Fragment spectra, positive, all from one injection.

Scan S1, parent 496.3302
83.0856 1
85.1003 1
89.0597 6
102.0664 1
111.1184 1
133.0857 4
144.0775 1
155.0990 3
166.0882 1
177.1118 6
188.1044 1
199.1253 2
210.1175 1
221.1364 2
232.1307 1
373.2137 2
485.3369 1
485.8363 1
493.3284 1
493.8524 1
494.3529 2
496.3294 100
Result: Small ions: 133.0857 C6H13O3+, 89.0597 C4H9O2+, 83.0856 C6H11+. Often a marker: 133.0857 (polyethylene glycol unit), 89.0597 (polyethylene glycol unit); isomers are possible. It comes off at 7.5 min.

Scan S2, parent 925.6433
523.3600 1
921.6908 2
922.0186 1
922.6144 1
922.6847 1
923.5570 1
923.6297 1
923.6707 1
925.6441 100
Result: Tentative composition C46H94NaO16+. Another ion of the same compound would help confirm this. It comes off at 7.5 min.

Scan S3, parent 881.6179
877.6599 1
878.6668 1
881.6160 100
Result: Tentative composition C44H90NaO15+. Another ion of the same compound would help confirm this. It comes off at 7.6 min.

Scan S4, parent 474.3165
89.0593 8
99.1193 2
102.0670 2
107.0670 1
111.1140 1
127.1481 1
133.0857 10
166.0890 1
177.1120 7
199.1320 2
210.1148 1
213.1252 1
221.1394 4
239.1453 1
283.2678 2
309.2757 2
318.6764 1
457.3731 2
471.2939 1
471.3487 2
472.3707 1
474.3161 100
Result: Small ions: 133.0857 C6H13O3+, 127.1481 C9H19+, 89.0593 C4H9O2+. Often a marker: 133.0857 (polyethylene glycol unit), 89.0593 (polyethylene glycol unit); isomers are possible. It comes off at 7.6 min.

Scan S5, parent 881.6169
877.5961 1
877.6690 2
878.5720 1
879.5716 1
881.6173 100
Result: The ion is C44H90NaO15+. Another ion of the same compound would help confirm this. It comes off at 7.6 min.

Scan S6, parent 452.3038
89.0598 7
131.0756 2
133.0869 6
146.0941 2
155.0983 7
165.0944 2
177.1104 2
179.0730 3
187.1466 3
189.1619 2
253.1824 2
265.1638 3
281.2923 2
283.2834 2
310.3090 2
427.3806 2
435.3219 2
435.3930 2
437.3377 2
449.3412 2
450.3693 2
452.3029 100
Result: Small ions: 89.0598 C4H9O2+. Often a marker: 89.0598 (polyethylene glycol unit); isomers are possible. It comes off at 7.6 min.

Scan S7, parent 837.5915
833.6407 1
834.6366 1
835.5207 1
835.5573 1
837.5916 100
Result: Tentative composition C42H86NaO14+. Another ion of the same compound would help confirm this. It comes off at 7.6 min.

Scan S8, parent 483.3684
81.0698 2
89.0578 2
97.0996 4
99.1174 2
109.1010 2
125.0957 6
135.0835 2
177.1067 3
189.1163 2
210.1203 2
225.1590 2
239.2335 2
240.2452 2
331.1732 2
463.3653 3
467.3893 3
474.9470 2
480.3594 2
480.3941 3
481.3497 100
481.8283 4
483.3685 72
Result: Tentative composition C28H51O6+. This scan alone may not settle the call. It comes off at 7.6 min.
